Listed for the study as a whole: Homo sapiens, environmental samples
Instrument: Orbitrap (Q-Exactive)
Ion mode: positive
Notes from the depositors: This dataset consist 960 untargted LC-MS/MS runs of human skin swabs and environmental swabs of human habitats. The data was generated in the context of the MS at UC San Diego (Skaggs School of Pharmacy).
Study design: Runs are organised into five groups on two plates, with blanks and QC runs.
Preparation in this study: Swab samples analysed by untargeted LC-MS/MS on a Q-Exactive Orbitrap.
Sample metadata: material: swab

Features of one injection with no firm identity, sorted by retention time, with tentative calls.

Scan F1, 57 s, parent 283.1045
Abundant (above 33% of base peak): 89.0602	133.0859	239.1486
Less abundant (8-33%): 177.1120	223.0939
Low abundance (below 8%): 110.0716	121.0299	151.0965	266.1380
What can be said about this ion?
Best ion formula, uncertain: C14H16N2NaO3+.

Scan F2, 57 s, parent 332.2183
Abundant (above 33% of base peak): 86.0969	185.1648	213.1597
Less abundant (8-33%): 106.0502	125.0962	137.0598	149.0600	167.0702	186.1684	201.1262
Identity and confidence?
Ion C15H30N3O5+, likely [M+H]+ of C15H29N3O5; structure open.
Ranked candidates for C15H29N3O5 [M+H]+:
Ile-Val-Thr, CCC(C)C(N)C(=O)NC(C(=O)NC(C(=O)O)C(C)O)C(C)C: 14%
Leu-Val-Thr, CC(C)CC(N)C(=O)NC(C(=O)NC(C(=O)O)C(C)O)C(C)C: 6%
Ile-Ser-Ile, CCC(C)C(N)C(=O)NC(CO)C(=O)NC(C(=O)O)C(C)CC: 6%
none of these: 74%
Fragment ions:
213.1597 C11H21N2O2+ (loss of C4H9NO3)
185.1648 C10H21N2O+ (loss of C5H9NO4)
167.0702 C9H11O3+ (loss of C6H19N3O2)
149.0600 C9H9O2+ (loss of C6H21N3O3)
137.0598 C8H9O2+ (loss of C7H21N3O3)
125.0962 C8H13O+
106.0502 C3H8NO3+
86.0969 C5H12N+

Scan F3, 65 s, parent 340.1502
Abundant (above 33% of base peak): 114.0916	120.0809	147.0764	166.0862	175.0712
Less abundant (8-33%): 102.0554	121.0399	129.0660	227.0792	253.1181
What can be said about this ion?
[M+H]+ of C15H21N3O6; a weak lead is Ser-Ser-Phe, NC(CO)C(=O)NC(CO)C(=O)NC(Cc1ccccc1)C(=O)O or something close to it.
Ranked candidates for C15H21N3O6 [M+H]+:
Ser-Ser-Phe, NC(CO)C(=O)NC(CO)C(=O)NC(Cc1ccccc1)C(=O)O: 32%
none of these: 68%
Fragment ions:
253.1181 C12H17N2O4+ (loss of C3H5NO2)
227.0792 C10H13NO5+•
175.0712 C6H11N2O4+ (loss of C9H11NO2)
166.0862 C9H12NO2+ (loss of C6H10N2O4)
147.0764 C5H11N2O3+ (loss of C10H11NO3)
129.0660 C5H9N2O2+
121.0399 C6H5N2O+
120.0809 C8H10N+
114.0916 C6H12NO+
102.0554 C4H8NO2+

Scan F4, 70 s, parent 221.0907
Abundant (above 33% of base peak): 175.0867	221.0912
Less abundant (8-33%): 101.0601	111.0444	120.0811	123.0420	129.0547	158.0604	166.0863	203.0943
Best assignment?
Best ion formula, uncertain: C11H13N2O3+. The call may need more than this one scan.
Ranked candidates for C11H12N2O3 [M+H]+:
Oxindolylalanine, NC(CC1C(=O)Nc2ccccc21)C(=O)O: 38%
O=C(O)C1CC2c3ccccc3NOC2N1: 3%
none of these: 59%
Fragment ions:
221.0912 C11H13N2O3+ precursor
175.0867 C10H11N2O+ (loss of CH2O2)
166.0863 C9H12NO2+ (loss of C2HNO)
158.0604 C10H8NO+ (loss of CH5NO2)
129.0547 C6H9O3+ (loss of C5H4N2)
120.0811 C8H10N+ (loss of C3H3NO3)
111.0444 C6H7O2+ (loss of C5H6N2O)
101.0601 C5H9O2+ (loss of C6H4N2O)

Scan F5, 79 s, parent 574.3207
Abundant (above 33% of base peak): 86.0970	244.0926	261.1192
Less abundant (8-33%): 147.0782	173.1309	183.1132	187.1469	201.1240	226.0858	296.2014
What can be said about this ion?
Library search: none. No confident formula. By mass alone: 86.0970 C5H12N+. Often a marker: 86.0970 (leucine or isoleucine immonium); isomers are possible.

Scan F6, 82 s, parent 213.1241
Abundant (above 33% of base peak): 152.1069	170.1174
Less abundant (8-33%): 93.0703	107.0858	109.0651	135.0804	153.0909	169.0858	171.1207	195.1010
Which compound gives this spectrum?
Ion C10H17N2O3+, likely [M+H]+ of C10H16N2O3; structure open.
Fragment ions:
170.1174 C9H16NO2+ (loss of HNCO)
169.0858 C9H13O3+ (loss of CH4N2)
153.0909 C9H13O2+ (loss of CH4N2O)
152.1069 C9H14NO+ (loss of CH3NO2)
135.0804 C9H11O+ (loss of CH6N2O2)
109.0651 C7H9O+ (loss of C3H8N2O2)
107.0858 C8H11+ (loss of C2H6N2O3)
93.0703 C7H9+ (loss of C3H8N2O3)

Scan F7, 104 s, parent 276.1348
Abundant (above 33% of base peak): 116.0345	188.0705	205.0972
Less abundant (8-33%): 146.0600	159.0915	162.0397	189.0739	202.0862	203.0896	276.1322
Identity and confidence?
[M+H]+ of C14H17N3O3; a weak lead is Alanyl-tryptophan, CC(N)C(=O)NC(Cc1c[nH]c2ccccc12)C(=O)O or something close to it.
Ranked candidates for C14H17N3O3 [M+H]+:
Alanyl-tryptophan, CC(N)C(=O)NC(Cc1c[nH]c2ccccc12)C(=O)O: 69%
none of these: 31%
Fragment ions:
276.1322 C14H18N3O3+ precursor
205.0972 C11H13N2O2+ (loss of C3H5NO)
202.0862 C12H12NO2+ (loss of C2H6N2O)
188.0705 C11H10NO2+ (loss of C3H8N2O)
159.0915 C10H11N2+ (loss of C4H7NO3)
146.0600 C9H8NO+ (loss of C5H10N2O2)
116.0345 C4H6NO3+ (loss of C10H12N2)

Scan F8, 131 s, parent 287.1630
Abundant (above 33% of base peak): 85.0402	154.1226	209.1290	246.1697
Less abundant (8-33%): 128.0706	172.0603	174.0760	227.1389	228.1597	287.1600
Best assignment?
Best ion formula, uncertain: C18H23O3+. The call may need more than this one scan. Much of the strong signal is not assigned to this ion.

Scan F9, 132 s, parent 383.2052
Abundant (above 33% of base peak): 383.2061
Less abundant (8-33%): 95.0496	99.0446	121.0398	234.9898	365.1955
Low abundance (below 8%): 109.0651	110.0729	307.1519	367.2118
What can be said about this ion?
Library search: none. No confident formula. Neutral losses: H2O to 365.1955. By mass alone: 109.0651 C7H9O+, 99.0446 C5H7O2+, 95.0496 C6H7O+.

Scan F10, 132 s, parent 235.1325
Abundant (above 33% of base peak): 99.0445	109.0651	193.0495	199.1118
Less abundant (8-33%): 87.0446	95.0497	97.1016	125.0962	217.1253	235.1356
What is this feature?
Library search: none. No confident formula. Neutral losses: 2 H2O to 199.1118. By mass alone: 125.0962 C8H13O+, 109.0651 C7H9O+, 99.0445 C5H7O2+, 97.1016 C7H13+, 95.0497 C6H7O+, 87.0446 C4H7O2+.

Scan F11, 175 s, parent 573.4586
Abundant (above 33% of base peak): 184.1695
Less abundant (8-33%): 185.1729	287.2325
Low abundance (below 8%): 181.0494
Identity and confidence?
Tentatively carboxymethyl-dimethyl-[3-(octanoylamino)propyl]azanium, CCCCCCCC(=O)NCCC[N+](C)(C)CC(=O)[O-] (C15H30N2O3, [2M+H]+). This ion alone may not settle the call.
Fragment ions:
287.2325 C15H31N2O3+
184.1695 C11H22NO+
181.0494 C9H9O4+

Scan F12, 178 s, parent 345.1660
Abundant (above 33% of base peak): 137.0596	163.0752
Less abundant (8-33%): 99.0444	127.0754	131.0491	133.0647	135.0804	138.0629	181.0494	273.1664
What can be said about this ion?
Best ion formula, uncertain: C18H26NaO5+. This ion alone may not settle the call.
Fragment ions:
181.0494 C9H9O4+ (loss of C9H17NaO)
163.0752 C10H11O2+ (loss of C8H15NaO3)
137.0596 C8H9O2+
135.0804 C9H11O+
133.0647 C9H9O+
131.0491 C9H7O+
127.0754 C7H11O2+
99.0444 C5H7O2+

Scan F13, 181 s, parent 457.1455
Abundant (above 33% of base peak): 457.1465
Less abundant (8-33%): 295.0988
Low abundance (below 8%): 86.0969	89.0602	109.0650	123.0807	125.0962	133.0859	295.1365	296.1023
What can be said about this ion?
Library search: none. No confident formula. By mass alone: 125.0962 C8H13O+, 109.0650 C7H9O+, 89.0602 C4H9O2+, 86.0969 C5H12N+. Often a marker: 89.0602 (polyethylene glycol unit), 86.0969 (leucine or isoleucine immonium); isomers are possible.

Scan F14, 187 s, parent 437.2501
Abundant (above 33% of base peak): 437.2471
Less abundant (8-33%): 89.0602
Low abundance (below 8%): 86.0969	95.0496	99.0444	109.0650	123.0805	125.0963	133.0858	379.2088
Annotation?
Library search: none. Candidate ion formulas, none certain: C19H37N2O9+ (91% of fragment height). By mass alone: 125.0963 C8H13O+, 109.0650 C7H9O+, 99.0444 C5H7O2+, 95.0496 C6H7O+, 89.0602 C4H9O2+, 86.0969 C5H12N+. Often a marker: 89.0602 (polyethylene glycol unit), 86.0969 (leucine or isoleucine immonium); isomers are possible.

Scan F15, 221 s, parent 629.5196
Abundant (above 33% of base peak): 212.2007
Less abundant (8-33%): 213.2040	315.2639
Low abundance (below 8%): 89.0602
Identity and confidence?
Best ion formula, uncertain: C34H69N4O6+.
Ranked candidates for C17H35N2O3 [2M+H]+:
carboxymethyl-[3-(decanoylamino)propyl]-dimethylazanium, CCCCCCCCCC(=O)NCCC[N+](C)(C)CC(=O)O: 30%
CCCCCCCCCC(=O)NCC(C)[N+](C)(C)CC(=O)O: 4%
none of these: 66%
Fragment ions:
315.2639 C17H35N2O3+
212.2007 C13H26NO+

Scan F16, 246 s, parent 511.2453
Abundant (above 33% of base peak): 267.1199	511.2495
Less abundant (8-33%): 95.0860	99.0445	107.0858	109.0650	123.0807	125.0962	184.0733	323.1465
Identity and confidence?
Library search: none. No confident formula. By mass alone: 125.0962 C8H13O+, 109.0650 C7H9O+, 107.0858 C8H11+, 99.0445 C5H7O2+, 95.0860 C7H11+.

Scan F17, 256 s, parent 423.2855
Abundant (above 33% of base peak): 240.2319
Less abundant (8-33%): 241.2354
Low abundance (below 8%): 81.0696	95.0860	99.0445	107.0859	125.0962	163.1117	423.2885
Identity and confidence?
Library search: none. Candidate ion formulas, none certain: C23H39N2O5+ (91% of fragment height). If C23H39N2O5+: peaks explained: 240.2319 C15H30NO+, 163.1117 C11H15O+, 125.0962 C8H13O+, 107.0859 C8H11+, 99.0445 C5H7O2+, 95.0860 C7H11+, 81.0696 C6H9+.

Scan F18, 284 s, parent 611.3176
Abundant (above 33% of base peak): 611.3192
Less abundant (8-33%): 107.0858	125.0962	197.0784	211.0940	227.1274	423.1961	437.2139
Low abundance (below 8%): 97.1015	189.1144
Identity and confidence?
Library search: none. No confident formula. By mass alone: 107.0858 C8H11+, 97.1015 C7H13+.

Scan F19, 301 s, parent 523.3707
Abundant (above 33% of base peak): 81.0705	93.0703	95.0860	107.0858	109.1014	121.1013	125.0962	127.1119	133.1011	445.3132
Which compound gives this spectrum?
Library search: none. No confident formula. By mass alone: 133.1011 C10H13+, 127.1119 C8H15O+, 125.0962 C8H13O+, 121.1013 C9H13+, 109.1014 C8H13+, 107.0858 C8H11+, 95.0860 C7H11+, 93.0703 C7H9+, 81.0705 C6H9+.

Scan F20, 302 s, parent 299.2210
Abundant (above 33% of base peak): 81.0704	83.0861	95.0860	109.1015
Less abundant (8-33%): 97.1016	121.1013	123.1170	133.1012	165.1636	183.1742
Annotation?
Ion formula C17H31O4+; adduct and structure open. A better scan would help confirm this.
Fragment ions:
183.1742 C12H23O+ (loss of C5H8O3)
165.1636 C12H21+ (loss of C5H10O4)
133.1012 C10H13+ (loss of C7H18O4)
123.1170 C9H15+ (loss of C8H16O4)
121.1013 C9H13+ (loss of C8H18O4)
109.1015 C8H13+ (loss of C9H18O4)
97.1016 C7H13+
95.0860 C7H11+
83.0861 C6H11+
81.0704 C6H9+

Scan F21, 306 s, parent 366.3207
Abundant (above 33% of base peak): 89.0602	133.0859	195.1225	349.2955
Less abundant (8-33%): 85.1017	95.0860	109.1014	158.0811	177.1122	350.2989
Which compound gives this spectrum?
[M+NH4]+ of C19H40O5; a weak lead is 2-[2-[2-(2-undecoxyethoxy)ethoxy]ethoxy]ethanol, CCCCCCCCCCCOCCOCCOCCOCCO or something close to it. Class: Organooxygen compounds.
Ranked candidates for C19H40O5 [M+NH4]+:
2-[2-[2-(2-undecoxyethoxy)ethoxy]ethoxy]ethanol, CCCCCCCCCCCOCCOCCOCCOCCO: 26%
none of these: 74%
Fragment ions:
349.2955 C19H41O5+ (loss of NH3)
195.1225 C8H19O5+ (loss of C11H25N)
109.1014 C8H13+
95.0860 C7H11+
85.1017 C6H13+

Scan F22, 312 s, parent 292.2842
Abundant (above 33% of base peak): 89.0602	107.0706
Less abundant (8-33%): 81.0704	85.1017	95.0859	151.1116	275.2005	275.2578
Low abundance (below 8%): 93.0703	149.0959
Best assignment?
Best ion formula, uncertain: C16H38NO3+. This ion alone may not settle the call.
Fragment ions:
275.2578 C16H35O3+ (loss of NH3)
107.0706 C4H11O3+ (loss of C12H27N)
95.0859 C7H11+ (loss of C9H27NO3)
93.0703 C7H9+ (loss of C9H29NO3)
85.1017 C6H13+
81.0704 C6H9+

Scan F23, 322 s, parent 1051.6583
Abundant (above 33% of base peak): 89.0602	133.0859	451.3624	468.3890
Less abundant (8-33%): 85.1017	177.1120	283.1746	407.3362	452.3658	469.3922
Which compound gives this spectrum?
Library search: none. No confident formula. By mass alone: 89.0602 C4H9O2+, 85.1017 C6H13+. Often a marker: 89.0602 (polyethylene glycol unit); isomers are possible.

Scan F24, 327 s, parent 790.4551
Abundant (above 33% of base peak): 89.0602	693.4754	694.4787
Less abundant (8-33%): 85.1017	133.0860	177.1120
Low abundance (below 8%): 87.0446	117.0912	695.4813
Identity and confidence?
Best ion formula, uncertain: C34H73NNaO15S+. This ion alone may not settle the call.
Fragment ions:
693.4754 C34H70NaO12+ (loss of H3NO3S)
177.1120 C8H17O4+
133.0860 C6H13O3+
117.0912 C6H13O2+
89.0602 C4H9O2+
87.0446 C4H7O2+
85.1017 C6H13+

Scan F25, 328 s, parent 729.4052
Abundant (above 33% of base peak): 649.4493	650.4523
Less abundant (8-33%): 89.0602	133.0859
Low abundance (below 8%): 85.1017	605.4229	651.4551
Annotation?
[M+Na]+ of C32H66O14S; a weak lead is CCCCCCCCCCCCOCCOCCOCCOCCOCCOCCOCCOCCOCCOCCOS(=O)(=O)O or something close to it.
Ranked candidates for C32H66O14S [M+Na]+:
CCCCCCCCCCCCOCCOCCOCCOCCOCCOCCOCCOCCOCCOCCOS(=O)(=O)O: 69%
none of these: 31%
Fragment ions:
649.4493 C32H66NaO11+ (loss of SO3)
605.4229 C30H62NaO10+ (loss of C2H4O4S)
133.0859 C6H13O3+
89.0602 C4H9O2+
85.1017 C6H13+

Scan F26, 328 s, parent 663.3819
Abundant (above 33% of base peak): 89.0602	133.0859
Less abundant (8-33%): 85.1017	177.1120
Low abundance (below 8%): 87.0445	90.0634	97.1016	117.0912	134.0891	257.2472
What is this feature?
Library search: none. No confident formula. By mass alone: 117.0912 C6H13O2+, 89.0602 C4H9O2+, 87.0445 C4H7O2+, 85.1017 C6H13+. Often a marker: 89.0602 (polyethylene glycol unit); isomers are possible.

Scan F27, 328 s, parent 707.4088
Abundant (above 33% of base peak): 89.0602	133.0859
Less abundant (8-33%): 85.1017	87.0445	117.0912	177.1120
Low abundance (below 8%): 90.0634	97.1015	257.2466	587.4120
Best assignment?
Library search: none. No confident formula. By mass alone: 117.0912 C6H13O2+, 89.0602 C4H9O2+, 87.0445 C4H7O2+, 85.1017 C6H13+. Often a marker: 89.0602 (polyethylene glycol unit); isomers are possible.

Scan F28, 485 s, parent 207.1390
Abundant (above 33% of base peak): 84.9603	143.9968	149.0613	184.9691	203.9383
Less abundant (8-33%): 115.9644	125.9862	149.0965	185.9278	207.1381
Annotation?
Best ion formula, uncertain: C13H19O2+. The call may need more than this one scan. Much of the strong signal is not assigned to this ion.
